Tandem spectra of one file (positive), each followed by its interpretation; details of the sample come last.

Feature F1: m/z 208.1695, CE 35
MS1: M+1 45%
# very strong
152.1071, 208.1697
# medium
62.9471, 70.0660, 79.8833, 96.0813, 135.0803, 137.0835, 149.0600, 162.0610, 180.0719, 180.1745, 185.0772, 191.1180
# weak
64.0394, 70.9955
Losses from the precursor: C4H8 to 152.1071. Low-mass fragments fit 152.1071 C9H14NO+, 96.0813 C6H10N+. Retention time: 218 s.

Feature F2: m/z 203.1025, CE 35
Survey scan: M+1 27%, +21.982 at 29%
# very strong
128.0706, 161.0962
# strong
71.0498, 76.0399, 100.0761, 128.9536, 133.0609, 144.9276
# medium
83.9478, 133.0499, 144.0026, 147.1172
Losses from the precursor: C2H5NO2 to 128.0706. Low-mass fragments fit 133.0499 C5H9O4+, 128.0706 C6H10NO2+, 100.0761 C5H10NO+, 76.0399 C2H6NO2+. Retention time: 221 s.

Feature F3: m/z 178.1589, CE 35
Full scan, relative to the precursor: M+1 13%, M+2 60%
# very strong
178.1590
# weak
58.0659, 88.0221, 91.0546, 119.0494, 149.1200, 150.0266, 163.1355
Ion formula probably C12H20N+. Retention time: 223 s.

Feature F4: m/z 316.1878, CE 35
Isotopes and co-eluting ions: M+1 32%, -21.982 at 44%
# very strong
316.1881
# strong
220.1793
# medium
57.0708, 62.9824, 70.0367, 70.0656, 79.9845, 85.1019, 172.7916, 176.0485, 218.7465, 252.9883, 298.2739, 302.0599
Low-mass fragments fit 85.1019 C6H13+, 70.0656 C4H8N+. Often a marker: 70.0656 (proline immonium); isomers are possible. Retention time: 226 s.

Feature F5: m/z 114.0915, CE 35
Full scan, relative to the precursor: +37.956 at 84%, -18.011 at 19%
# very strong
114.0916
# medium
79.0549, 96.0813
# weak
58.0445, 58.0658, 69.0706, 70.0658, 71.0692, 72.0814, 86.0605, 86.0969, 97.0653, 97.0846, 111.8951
Ion C6H12NO+, likely [M+H]+ of C6H11NO; structure open. Estimated probability 0.77. Retention time: 226 s.
Fragment ions: m/z 58.0658 C3H8N+ (C3H4O lost) | m/z 69.0706 C5H9+ (CH3NO lost) | m/z 70.0658 C4H8N+ (C2H4O lost) | m/z 72.0814 C4H10N+ (C2H2O lost) | m/z 79.0549 C6H7+ (H2O + NH3 lost) | m/z 86.0605 C4H8NO+ (C2H4 lost) | m/z 86.0969 C5H12N+ (CO lost) | m/z 96.0813 C6H10N+ (H2O lost) | m/z 97.0653 C6H9O+ (NH3 lost) | m/z 114.0916 C6H12NO+ precursor
Structure candidates for C6H13NO2 [M+H-H2O]+, most likely first: 0.08 Aminocaproic acid, NCCCCCC(=O)O | 0.03 Leucine, CC(C)CC(N)C(=O)O | 0.89 not listed

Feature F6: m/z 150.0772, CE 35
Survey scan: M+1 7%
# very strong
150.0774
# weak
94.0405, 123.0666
[M+H]+ of C6H7N5; best candidate, uncertain: CNc1ncnc2nc[nH]c12. Estimated probability 0.57. Retention time: 228 s.
Fragment ions: m/z 94.0405 C4H4N3+ (C2H4N2 lost) | m/z 123.0666 C5H7N4+ (HCN lost) | m/z 150.0774 C6H8N5+ precursor
Structure candidates for C6H7N5 [M+H]+, most likely first: 0.57 CNc1ncnc2nc[nH]c12 | 0.08 3-methyladenine, Cn1cnc(N)c2ncnc1-2 | 0.35 not listed

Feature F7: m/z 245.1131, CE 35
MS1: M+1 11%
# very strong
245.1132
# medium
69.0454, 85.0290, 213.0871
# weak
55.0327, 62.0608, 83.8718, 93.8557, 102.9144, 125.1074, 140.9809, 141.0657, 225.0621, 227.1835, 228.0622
Ion formula probably C10H17N2O5+. Estimated probability 0.65. Retention time: 246 s.
Fragment ions: m/z 62.0608 C2H8NO+ | m/z 69.0454 C3H5N2+ | m/z 85.0290 C4H5O2+ | m/z 125.1074 C7H13N2+ | m/z 141.0657 C6H9N2O2+ | m/z 213.0871 C9H13N2O4+ (CH4O lost) | m/z 245.1132 C10H17N2O5+ precursor

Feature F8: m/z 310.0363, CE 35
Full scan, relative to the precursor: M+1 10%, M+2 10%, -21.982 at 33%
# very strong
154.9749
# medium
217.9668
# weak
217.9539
Likely inorganic or metal-containing ion. Estimated probability 0.65. Retention time: 250 s.

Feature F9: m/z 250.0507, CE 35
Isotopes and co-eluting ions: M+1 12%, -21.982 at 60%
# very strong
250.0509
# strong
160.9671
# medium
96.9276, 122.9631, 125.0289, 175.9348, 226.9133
Likely inorganic or metal-containing ion. Estimated probability 0.65. Retention time: 261 s.

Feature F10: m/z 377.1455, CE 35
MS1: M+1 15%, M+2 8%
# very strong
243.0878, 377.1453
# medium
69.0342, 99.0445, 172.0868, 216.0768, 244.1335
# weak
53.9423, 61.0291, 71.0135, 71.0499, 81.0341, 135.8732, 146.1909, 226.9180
[M+H]+ of C17H20N4O6, probably Riboflavin, Cc1cc2nc3c(=O)[nH]c(=O)nc-3n(CC(O)C(O)C(O)CO)c2cc1C. Class: Pteridines and derivatives. Estimated probability 0.90. Retention time: 268 s.
Fragment ions: m/z 61.0291 C2H5O2+ | m/z 69.0342 C4H5O+ | m/z 71.0135 C3H3O2+ | m/z 71.0499 C4H7O+ | m/z 81.0341 C5H5O+ | m/z 99.0445 C5H7O2+ | m/z 172.0868 C10H10N3+ | m/z 216.0768 C11H10N3O2+ | m/z 244.1335 C15H18NO2+ | m/z 377.1453 C17H21N4O6+ precursor
Structure candidates for C17H20N4O6 [M+H]+, most likely first: 0.90 Riboflavin, Cc1cc2nc3c(=O)[nH]c(=O)nc-3n(CC(O)C(O)C(O)CO)c2cc1C | 0.10 not listed

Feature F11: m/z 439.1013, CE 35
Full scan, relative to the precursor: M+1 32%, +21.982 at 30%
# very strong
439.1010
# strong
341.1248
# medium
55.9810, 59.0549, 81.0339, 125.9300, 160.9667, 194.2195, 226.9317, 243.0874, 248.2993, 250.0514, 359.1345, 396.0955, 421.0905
The ion is C17H20N4O8P+. Retention time: 275 s.

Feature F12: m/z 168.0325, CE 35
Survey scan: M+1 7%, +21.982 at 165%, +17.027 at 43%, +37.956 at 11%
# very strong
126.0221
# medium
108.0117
[M+H]+ of C4H9NO4S; best candidate, uncertain: N-Acetyltaurine, CC(=O)NCCS(=O)(=O)O. Estimated probability 0.57. Retention time: 279 s.
Fragment ions: m/z 108.0117 C2H6NO2S+ (C2H4O2 lost) | m/z 126.0221 C2H8NO3S+ (C2H2O lost)
Structure candidates for C4H9NO4S [M+H]+, most likely first: 0.57 N-Acetyltaurine, CC(=O)NCCS(=O)(=O)O | 0.43 not listed

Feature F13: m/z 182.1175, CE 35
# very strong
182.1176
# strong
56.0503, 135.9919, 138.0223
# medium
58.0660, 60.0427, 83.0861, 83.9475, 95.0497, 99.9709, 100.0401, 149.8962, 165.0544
Ion formula probably C10H16NO2+. The spectrum may be mixed. Retention time: 285 s.

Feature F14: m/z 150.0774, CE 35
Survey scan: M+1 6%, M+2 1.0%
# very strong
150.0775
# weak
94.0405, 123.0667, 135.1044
Ion C6H8N5+, likely [M+H]+ of C6H7N5; structure open. Estimated probability 0.87. Retention time: 294 s.
Fragment ions: m/z 94.0405 C4H4N3+ (C2H4N2 lost) | m/z 123.0667 C5H7N4+ (HCN lost) | m/z 150.0775 C6H8N5+ precursor
Structure candidates for C6H7N5 [M+H]+, most likely first: 0.14 CNc1ncnc2nc[nH]c12 | 0.04 3-methyladenine, Cn1cnc(=N)c2nc[nH]c21 | 0.82 not listed

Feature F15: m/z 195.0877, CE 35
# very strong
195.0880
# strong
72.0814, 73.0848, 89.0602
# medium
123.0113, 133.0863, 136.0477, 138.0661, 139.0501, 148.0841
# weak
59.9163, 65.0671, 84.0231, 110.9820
Ion formula probably C7H16NO3S+. What was isolated is the M+1 isotope of that ion. The spectrum may be mixed. Retention time: 295 s.

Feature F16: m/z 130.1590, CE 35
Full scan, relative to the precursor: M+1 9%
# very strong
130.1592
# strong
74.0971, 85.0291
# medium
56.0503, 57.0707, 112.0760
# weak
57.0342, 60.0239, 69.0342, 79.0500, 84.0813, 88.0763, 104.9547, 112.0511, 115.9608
Ion formula probably C8H20N+. Retention time: 299 s.

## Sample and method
Instrument: Q Exactive
Material: standard mix of compounds in water
Run type: standard
Method: HILIC positive mode DDA
Sample: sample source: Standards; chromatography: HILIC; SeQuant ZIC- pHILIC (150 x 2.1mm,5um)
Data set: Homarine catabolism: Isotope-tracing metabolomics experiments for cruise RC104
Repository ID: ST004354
